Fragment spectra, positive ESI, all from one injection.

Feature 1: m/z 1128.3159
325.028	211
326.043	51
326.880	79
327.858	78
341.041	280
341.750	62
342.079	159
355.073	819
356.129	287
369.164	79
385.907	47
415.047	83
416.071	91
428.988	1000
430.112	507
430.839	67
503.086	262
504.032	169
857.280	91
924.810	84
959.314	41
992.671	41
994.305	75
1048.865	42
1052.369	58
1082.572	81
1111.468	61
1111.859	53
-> Likely siloxane background ion. A better scan would help confirm this. (p = 0.93). RT 19.0 min.

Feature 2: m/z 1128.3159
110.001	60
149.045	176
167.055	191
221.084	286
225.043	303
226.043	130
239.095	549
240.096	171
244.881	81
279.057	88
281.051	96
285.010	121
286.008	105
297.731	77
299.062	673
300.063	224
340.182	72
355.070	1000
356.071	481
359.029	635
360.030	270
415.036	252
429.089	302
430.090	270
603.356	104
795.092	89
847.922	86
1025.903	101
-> Likely siloxane background ion. (p = 0.95). RT 19.0 min.

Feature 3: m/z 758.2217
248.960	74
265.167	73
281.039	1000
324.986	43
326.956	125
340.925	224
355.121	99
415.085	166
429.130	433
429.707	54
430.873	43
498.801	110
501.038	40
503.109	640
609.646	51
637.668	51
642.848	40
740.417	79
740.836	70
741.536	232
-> Likely siloxane background ion. A better scan would help confirm this. (p = 0.93). RT 19.0 min.

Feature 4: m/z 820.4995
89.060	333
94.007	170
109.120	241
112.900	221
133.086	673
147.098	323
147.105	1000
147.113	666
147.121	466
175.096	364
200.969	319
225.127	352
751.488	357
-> Small ions: 147.113 C6H15N2O2+, 133.086 C6H13O3+, 89.060 C4H9O2+. RT 19.1 min.

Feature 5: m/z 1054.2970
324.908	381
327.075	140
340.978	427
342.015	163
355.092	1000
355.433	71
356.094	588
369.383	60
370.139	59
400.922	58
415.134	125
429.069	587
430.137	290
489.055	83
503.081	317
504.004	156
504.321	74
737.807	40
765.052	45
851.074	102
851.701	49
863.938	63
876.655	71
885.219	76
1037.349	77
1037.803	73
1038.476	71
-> Likely siloxane background ion. A better scan would help confirm this. (p = 0.93). RT 19.1 min.

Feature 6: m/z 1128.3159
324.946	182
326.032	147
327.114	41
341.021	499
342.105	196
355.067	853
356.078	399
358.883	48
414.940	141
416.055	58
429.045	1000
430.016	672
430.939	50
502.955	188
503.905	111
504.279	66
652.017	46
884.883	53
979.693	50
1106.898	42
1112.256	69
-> Likely siloxane background ion. A better scan would help confirm this. (p = 0.93). RT 19.2 min.

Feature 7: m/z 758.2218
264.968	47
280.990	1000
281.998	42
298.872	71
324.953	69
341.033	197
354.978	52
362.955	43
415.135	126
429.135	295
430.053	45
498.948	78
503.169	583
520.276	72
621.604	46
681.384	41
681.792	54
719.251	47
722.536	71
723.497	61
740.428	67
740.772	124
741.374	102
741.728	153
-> Likely siloxane background ion. A better scan would help confirm this. (p = 0.93). RT 19.2 min.

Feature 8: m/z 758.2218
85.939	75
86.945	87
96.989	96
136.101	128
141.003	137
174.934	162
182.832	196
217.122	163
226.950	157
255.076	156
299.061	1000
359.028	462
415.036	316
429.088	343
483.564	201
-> Likely siloxane background ion. A better scan would help confirm this. (p = 0.93). RT 19.2 min.

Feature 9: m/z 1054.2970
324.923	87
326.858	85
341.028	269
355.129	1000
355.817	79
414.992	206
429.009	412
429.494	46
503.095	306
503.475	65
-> Likely siloxane background ion. A better scan would help confirm this. (p = 0.93). RT 19.2 min.

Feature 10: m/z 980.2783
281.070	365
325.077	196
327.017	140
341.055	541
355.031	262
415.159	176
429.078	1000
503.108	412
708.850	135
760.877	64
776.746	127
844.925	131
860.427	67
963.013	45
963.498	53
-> Likely siloxane background ion. A better scan would help confirm this. (p = 0.93). RT 19.2 min.

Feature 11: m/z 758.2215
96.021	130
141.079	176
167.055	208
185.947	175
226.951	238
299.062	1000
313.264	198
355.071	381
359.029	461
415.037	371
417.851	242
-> Likely siloxane background ion. A better scan would help confirm this. (p = 0.93). RT 19.3 min.

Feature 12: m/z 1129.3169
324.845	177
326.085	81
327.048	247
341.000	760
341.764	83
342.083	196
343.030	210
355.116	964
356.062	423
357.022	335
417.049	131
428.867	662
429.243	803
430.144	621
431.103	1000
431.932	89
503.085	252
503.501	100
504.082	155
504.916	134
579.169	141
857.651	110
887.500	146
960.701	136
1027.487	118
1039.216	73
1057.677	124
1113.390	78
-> Likely siloxane background ion. A better scan would help confirm this. (p = 0.93). RT 19.3 min.

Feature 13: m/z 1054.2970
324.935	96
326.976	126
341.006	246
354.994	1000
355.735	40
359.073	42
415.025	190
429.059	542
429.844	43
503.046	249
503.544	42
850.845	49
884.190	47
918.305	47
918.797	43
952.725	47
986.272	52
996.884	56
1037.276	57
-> Likely siloxane background ion. A better scan would help confirm this. (p = 0.93). RT 19.3 min.

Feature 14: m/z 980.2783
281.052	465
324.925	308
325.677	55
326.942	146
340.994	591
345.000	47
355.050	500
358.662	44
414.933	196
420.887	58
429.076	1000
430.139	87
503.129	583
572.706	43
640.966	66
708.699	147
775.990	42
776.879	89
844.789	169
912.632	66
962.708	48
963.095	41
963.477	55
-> Likely siloxane background ion. A better scan would help confirm this. (p = 0.93). RT 19.3 min.

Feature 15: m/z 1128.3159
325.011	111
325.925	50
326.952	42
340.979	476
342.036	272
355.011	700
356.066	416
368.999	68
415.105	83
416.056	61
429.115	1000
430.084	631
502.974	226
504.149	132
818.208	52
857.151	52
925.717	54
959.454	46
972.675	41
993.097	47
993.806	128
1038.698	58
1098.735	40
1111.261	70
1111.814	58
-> Likely siloxane background ion. A better scan would help confirm this. (p = 0.93). RT 19.4 min.

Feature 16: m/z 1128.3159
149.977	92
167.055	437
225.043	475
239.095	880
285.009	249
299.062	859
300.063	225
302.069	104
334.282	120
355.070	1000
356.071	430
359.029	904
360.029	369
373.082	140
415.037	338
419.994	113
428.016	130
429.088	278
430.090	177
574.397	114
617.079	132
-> Likely siloxane background ion. (p = 0.95). RT 19.4 min.

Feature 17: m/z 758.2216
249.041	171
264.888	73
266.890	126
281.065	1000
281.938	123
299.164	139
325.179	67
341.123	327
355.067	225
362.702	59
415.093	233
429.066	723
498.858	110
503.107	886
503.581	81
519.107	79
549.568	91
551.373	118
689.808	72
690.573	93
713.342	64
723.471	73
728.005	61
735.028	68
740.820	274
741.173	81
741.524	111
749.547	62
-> Likely siloxane background ion. A better scan would help confirm this. (p = 0.93). RT 19.4 min.

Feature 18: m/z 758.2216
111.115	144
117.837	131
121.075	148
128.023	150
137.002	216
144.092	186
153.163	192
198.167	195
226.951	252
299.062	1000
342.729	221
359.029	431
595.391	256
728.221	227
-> Likely siloxane background ion. A better scan would help confirm this. (p = 0.93). RT 19.4 min.

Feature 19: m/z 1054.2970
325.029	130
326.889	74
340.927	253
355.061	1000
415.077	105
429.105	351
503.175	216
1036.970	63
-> Likely siloxane background ion. A better scan would help confirm this. (p = 0.93). RT 19.5 min.

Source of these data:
Organism: Komagataella phaffii
Instrument: Orbitrap ID-X
Material: yeast cells
Method: reverse phase, positive mode, MSn (MS3) on Orbitrap ID-X
Title: Komagataella phaffii lipids RP IDX
Accession: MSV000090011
